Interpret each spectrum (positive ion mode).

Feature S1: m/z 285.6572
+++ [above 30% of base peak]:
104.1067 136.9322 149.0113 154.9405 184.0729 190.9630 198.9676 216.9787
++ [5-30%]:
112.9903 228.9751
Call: Reads as inorganic or metal-containing ion. A better scan would help confirm this. (p = 0.78). It comes off at 6.4 min.

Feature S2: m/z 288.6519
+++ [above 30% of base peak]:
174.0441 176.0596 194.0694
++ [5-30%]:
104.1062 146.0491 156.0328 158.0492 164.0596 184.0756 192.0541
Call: No confident match or formula. It comes off at 6.2 min.

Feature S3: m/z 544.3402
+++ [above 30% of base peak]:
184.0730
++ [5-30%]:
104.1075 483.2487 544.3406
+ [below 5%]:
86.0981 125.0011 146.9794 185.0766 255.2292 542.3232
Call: Fragments: 184.0730 C5H15NO4P+, 104.1075 C5H14NO+. Likely the lipid LPC 20:4 (C28H50NO7P, [M+H]+). (p = 0.87). It comes off at 6.3 min.

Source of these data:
Organism or sample type: Mus musculus
Acquired on: impact
Study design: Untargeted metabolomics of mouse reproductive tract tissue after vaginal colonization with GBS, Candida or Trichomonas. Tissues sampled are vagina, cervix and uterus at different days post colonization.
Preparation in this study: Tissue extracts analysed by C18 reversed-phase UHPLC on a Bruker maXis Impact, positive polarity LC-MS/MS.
Method: C18 RP-UHPLC positive maXis Impact
Material: uterus
Treatment: Candida colonization
Repository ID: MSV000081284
